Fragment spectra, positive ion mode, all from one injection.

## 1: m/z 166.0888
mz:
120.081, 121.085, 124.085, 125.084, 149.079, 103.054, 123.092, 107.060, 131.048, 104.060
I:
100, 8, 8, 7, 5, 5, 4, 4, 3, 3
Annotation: Tentative composition C6H16NO2S+. A better scan would help confirm this. Observed at 9.9 min.

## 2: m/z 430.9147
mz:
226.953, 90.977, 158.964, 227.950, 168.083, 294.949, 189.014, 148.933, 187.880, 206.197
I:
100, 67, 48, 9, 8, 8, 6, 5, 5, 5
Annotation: Reads as inorganic or metal-containing ion. Observed at 10.0 min.

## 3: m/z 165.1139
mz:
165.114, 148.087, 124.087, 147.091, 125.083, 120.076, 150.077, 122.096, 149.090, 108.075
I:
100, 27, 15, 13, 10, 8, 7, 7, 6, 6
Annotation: Tentative composition C8H13N4+. Observed at 10.0 min.

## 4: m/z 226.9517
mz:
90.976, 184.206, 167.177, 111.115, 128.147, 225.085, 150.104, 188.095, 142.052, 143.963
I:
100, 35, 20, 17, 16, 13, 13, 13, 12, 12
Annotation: Likely salt cluster ion: C3HO4F3Na3+. A better scan would help confirm this. Observed at 10.0 min.

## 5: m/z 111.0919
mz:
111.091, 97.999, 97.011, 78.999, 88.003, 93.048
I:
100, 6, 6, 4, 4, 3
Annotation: Tentative composition C6H11N2+. Observed at 10.0 min.

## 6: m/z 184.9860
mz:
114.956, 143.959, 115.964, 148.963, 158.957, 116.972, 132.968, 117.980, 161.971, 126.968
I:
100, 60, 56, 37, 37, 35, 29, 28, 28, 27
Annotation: Reads as inorganic or metal-containing ion. Observed at 10.0 min.

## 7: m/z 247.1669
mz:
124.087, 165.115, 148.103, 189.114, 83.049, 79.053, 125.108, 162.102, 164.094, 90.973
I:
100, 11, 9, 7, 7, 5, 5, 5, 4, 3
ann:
C6H10N3+, -, -, C10H13N4+, -, C6H7+, -, C9H12N3+, -, -
Annotation: Tentative composition C12H19N6+. A better scan would help confirm this. Observed at 10.0 min.

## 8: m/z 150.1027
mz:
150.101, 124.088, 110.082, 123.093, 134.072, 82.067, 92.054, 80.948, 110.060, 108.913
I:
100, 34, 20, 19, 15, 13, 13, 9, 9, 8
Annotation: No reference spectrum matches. Formula: undetermined. Neutral losses: HCN to 123.093. Small ions: 123.093 C7H11N2+. Observed at 10.0 min.

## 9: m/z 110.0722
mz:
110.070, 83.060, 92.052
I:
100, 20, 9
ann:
C5H8N3+ precursor, C4H7N2+, -
Annotation: Likely formula C5H7N3 ([M+H]+, ion C5H8N3+). Observed at 9.9 min.

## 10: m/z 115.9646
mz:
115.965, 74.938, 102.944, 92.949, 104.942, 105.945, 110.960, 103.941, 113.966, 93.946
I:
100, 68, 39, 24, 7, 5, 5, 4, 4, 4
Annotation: Reads as inorganic or metal-containing ion. Observed at 10.0 min.

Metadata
Source given for the study: Homo sapiens
MS platform: maXis
This injection: setting: aerobic; material: culture supernatant; strain: Porphyromonas uenonis UPII 60-3; extract: SPE, 100% methanol elution; method: C18 reverse phase, positive ESI, maXis Impact HD; medium: brain heart infusion broth
Data set: HMP cultures full set
